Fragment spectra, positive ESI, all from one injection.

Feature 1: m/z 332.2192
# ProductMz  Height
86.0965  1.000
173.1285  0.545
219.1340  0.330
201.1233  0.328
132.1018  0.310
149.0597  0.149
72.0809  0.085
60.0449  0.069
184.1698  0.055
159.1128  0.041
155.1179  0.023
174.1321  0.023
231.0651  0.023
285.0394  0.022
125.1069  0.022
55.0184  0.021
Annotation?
Tentatively Leu-Ser-Ile, CCC(C)C(NC(=O)C(CO)NC(=O)C(N)CC(C)C)C(=O)O or a related isomer (C15H29N3O5, [M+H]+). Estimated probability 0.51. It comes off at 2.0 min.
Peak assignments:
60.0449 = C2H6NO+
72.0809 = C4H10N+
86.0965 = C5H12N+
132.1018 = C6H14NO2+
149.0597 = C9H9O2+
159.1128 = C7H15N2O2+
173.1285 = C8H17N2O2+
184.1698 = C11H22NO+
201.1233 = C9H17N2O3+
219.1340 = C9H19N2O4+
Candidates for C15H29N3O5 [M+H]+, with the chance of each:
Ile-Ser-Ile, CCC(C)C(N)C(=O)NC(CO)C(=O)NC(C(=O)O)C(C)CC: 0.11
Leu-Ser-Leu, CC(C)CC(N)C(=O)NC(CO)C(=O)NC(CC(C)C)C(=O)O: 0.06
Ile-Ser-Leu, CCC(C)C(N)C(=O)NC(CO)C(=O)NC(CC(C)C)C(=O)O: 0.04
Leu-Ser-Ile, CCC(C)C(NC(=O)C(CO)NC(=O)C(N)CC(C)C)C(=O)O: 0.04
other: 0.75

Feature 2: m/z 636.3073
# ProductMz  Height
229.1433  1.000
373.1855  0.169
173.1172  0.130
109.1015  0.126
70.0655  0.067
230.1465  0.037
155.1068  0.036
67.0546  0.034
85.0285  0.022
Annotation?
Best ion formula, uncertain: C25H50NO17+. This ion alone may not settle the call. Estimated probability 0.62. It comes off at 2.0 min.
Peak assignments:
70.0655 = C4H8N+
109.1015 = C8H13+
173.1172 = C9H17O3+
229.1433 = C12H21O4+

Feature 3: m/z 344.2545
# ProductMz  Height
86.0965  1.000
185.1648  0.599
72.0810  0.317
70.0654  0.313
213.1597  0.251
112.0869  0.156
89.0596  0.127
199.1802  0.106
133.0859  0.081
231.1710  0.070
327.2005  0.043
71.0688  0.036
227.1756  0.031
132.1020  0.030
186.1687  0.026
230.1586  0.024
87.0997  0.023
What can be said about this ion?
Tentatively Val-Leu-Ile, CCC(C)C(NC(=O)C(CC(C)C)NC(=O)C(N)C(C)C)C(=O)O or a related isomer (C17H33N3O4, [M+H]+). Likely class: Polypeptides. Estimated probability 0.51. It comes off at 2.0 min.
Peak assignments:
70.0654 = C4H8N+
72.0810 = C4H10N+
86.0965 = C5H12N+
112.0869 = C5H10N3+
185.1648 = C10H21N2O+
199.1802 = C11H23N2O+
213.1597 = C11H21N2O2+
231.1710 = C11H23N2O3+
Candidates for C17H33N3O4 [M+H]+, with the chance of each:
Val-Ile-Ile, CCC(C)C(NC(=O)C(NC(=O)C(N)C(C)C)C(C)CC)C(=O)O: 0.06
Val-Ile-Leu, CCC(C)C(NC(=O)C(N)C(C)C)C(=O)NC(CC(C)C)C(=O)O: 0.04
Val-Leu-Ile, CCC(C)C(NC(=O)C(CC(C)C)NC(=O)C(N)C(C)C)C(=O)O: 0.03
other: 0.87

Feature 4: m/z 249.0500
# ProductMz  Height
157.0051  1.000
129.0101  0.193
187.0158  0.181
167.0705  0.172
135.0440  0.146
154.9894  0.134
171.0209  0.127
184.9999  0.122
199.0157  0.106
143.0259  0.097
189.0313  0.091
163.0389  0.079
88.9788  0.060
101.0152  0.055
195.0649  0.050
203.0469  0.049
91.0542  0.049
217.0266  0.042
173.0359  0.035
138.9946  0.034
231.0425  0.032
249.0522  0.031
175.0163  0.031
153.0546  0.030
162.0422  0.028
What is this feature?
Likely calcium adduct ion: CaC5H13N4O5+. Estimated probability 0.65. It comes off at 2.1 min.

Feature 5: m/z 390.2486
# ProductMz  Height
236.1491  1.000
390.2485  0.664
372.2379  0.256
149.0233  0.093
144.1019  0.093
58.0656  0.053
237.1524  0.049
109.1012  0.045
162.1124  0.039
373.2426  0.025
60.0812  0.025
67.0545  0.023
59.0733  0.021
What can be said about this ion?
Mass differences fit H2O to 372.2379. Tentative formulas, best first: C19H36NO7+, score 0.75. If right, neutral C19H35NO7, [M+H]+. Assuming C19H36NO7+: fragments: 372.2379 C19H34NO6+, 236.1491 C10H22NO5+, 149.0233 C8H5O3+, 144.1019 C7H14NO2+, 109.1012 C8H13+, 58.0656 C3H8N+. It comes off at 2.1 min.

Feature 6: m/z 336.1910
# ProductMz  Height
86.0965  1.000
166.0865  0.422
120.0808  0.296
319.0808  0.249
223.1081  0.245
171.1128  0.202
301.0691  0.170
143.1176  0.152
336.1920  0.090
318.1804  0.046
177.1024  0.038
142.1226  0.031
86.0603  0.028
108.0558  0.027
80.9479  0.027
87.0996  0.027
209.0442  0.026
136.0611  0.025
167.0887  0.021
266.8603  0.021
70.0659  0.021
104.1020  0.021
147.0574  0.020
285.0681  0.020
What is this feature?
Tentatively Ile-Gly-Phe, CCC(C)C(N)C(=O)NCC(=O)NC(Cc1ccccc1)C(=O)O or a related isomer (C17H25N3O4, [M+H]+). Likely class: Polypeptides. Estimated probability 0.58. It comes off at 2.1 min.
Peak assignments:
86.0965 = C5H12N+
120.0808 = C8H10N+
143.1176 = C7H15N2O+
166.0865 = C9H12NO2+
171.1128 = C8H15N2O2+
223.1081 = C11H15N2O3+
318.1804 = C17H24N3O3+
336.1920 = C17H26N3O4+ precursor
Candidates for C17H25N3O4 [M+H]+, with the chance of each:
Ile-Gly-Phe, CCC(C)C(N)C(=O)NCC(=O)NC(Cc1ccccc1)C(=O)O: 0.58
Leu-Gly-Phe, CC(C)CC(N)C(=O)NCC(=O)NC(Cc1ccccc1)C(=O)O: 0.15
other: 0.27

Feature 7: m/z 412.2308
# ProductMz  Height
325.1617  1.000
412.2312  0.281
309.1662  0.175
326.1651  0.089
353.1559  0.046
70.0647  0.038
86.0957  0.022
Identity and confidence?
Tentative formulas, best first: C25H34NO2S+, score 0.23. It comes off at 2.1 min.

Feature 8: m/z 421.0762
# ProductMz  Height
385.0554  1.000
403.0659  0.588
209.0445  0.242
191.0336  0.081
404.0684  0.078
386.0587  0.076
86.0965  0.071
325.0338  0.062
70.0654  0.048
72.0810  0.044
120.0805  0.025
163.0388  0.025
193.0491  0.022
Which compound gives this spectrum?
Ion C19H17O11+, likely [M+H]+ of C19H16O11; structure open. Estimated probability 0.87. It comes off at 2.1 min.
Peak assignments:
191.0336 = C10H7O4+
209.0445 = C10H9O5+
325.0338 = C17H9O7+
385.0554 = C19H13O9+
403.0659 = C19H15O10+

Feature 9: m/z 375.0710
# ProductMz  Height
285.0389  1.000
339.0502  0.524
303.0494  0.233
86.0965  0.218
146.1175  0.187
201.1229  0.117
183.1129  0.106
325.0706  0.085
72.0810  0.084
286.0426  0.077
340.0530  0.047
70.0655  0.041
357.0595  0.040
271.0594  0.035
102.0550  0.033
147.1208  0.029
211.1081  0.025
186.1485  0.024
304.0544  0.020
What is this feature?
Mass differences fit 2 H2O to 339.0502. By mass alone: 86.0965 C5H12N+, 72.0810 C4H10N+. It comes off at 2.1 min.

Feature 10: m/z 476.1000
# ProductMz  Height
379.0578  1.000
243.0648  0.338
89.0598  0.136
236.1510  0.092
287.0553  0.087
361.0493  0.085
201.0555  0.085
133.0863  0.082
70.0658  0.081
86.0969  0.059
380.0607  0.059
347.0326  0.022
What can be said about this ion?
By mass alone: 133.0863 C6H13O3+, 89.0598 C4H9O2+, 86.0969 C5H12N+, 70.0658 C4H8N+. It comes off at 2.1 min.

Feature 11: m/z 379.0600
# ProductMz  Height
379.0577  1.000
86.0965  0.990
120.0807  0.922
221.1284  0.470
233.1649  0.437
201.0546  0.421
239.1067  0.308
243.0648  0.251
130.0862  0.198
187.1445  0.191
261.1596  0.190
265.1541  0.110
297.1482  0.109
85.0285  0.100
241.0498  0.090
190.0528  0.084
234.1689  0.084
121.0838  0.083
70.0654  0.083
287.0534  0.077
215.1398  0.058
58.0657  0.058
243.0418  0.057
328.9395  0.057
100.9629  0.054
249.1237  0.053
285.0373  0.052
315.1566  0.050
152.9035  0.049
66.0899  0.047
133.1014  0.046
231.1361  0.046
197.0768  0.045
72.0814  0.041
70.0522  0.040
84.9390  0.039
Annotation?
By mass alone: 120.0807 C8H10N+, 86.0965 C5H12N+, 85.0285 C4H5O2+, 70.0654 C4H8N+, 58.0657 C3H8N+. Tentative formulas, best first: C18H17Cl2N2O3+, score 0.08. It comes off at 2.1 min.

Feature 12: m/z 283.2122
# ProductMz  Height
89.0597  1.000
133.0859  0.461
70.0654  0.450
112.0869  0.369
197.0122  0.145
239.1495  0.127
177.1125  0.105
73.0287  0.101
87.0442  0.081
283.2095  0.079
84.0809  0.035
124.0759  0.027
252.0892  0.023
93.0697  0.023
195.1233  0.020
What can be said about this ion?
By mass alone: 73.0287 C3H5O2+, 70.0654 C4H8N+. It comes off at 2.1 min.

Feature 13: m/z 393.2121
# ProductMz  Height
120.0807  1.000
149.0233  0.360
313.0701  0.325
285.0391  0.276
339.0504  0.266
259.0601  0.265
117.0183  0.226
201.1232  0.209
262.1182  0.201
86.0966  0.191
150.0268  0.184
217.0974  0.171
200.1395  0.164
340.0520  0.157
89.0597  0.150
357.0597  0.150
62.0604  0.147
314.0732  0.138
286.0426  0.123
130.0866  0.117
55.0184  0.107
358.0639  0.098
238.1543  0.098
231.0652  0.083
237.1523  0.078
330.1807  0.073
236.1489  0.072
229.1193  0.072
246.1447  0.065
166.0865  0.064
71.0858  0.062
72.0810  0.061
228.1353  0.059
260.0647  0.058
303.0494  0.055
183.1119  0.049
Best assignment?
Best ion formula, uncertain: C19H29N4O5+. Estimated probability 0.59. It comes off at 2.1 min.
Peak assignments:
55.0184 = C3H3O+
62.0604 = C2H8NO+
71.0858 = C5H11+
72.0810 = C4H10N+
86.0966 = C5H12N+
117.0183 = C4H5O4+
120.0807 = C8H10N+
130.0866 = C6H12NO2+
149.0233 = C8H5O3+
166.0865 = C9H12NO2+
183.1119 = C9H15N2O2+
200.1395 = C9H18N3O2+
201.1232 = C9H17N2O3+
217.0974 = C12H13N2O2+
229.1193 = C10H17N2O4+
231.0652 = C13H11O4+
236.1489 = C10H22NO5+
238.1543 = C12H20N3O2+
246.1447 = C10H20N3O4+
262.1182 = C13H16N3O3+
330.1807 = C18H24N3O3+
Candidates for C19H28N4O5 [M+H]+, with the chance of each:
Phe-Asn-Ile, CCC(C)C(NC(=O)C(CC(N)=O)NC(=O)C(N)Cc1ccccc1)C(=O)O: 0.09
Phe-Asn-Leu, CC(C)CC(NC(=O)C(CC(N)=O)NC(=O)C(N)Cc1ccccc1)C(=O)O: 0.05
other: 0.86

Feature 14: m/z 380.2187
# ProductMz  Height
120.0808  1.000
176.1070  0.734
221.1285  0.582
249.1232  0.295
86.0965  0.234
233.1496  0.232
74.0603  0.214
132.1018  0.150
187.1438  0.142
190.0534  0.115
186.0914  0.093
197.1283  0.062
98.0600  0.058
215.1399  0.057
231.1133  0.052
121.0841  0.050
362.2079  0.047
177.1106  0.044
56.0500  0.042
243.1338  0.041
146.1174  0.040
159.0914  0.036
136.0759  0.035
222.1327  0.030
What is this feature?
Tentatively Phe-Leu-Thr, CC(C)CC(NC(=O)C(N)Cc1ccccc1)C(=O)NC(C(=O)O)C(C)O or a related isomer (C19H29N3O5, [M+H]+). Estimated probability 0.52. It comes off at 2.1 min.
Peak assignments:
56.0500 = C3H6N+
74.0603 = C3H8NO+
86.0965 = C5H12N+
98.0600 = C5H8NO+
120.0808 = C8H10N+
132.1018 = C6H14NO2+
176.1070 = C11H14NO+
186.0914 = C12H12NO+
187.1438 = C9H19N2O2+
197.1283 = C10H17N2O2+
215.1399 = C10H19N2O3+
221.1285 = C12H17N2O2+
231.1133 = C13H15N2O2+
233.1496 = C10H21N2O4+
243.1338 = C11H19N2O4+
249.1232 = C13H17N2O3+
362.2079 = C19H28N3O4+

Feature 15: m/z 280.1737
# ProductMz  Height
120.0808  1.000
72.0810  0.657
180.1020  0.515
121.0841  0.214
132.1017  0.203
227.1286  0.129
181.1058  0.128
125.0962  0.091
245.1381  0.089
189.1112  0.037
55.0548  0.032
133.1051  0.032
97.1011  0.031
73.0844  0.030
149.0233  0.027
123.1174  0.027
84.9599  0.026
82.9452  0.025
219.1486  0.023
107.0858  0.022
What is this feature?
Best ion formula, uncertain: C15H23N2O3+. The selected precursor is its M+1 isotope peak. Estimated probability 0.70. It comes off at 2.1 min.

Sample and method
Source given for the study: environmental samples
MS platform: Q Exactive
Preparation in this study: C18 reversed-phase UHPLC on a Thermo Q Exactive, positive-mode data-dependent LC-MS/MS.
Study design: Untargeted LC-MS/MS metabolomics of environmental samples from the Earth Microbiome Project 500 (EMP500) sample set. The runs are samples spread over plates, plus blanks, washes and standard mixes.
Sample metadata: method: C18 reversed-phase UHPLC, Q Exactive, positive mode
Project: EMP 500 Metabolomics
Tags: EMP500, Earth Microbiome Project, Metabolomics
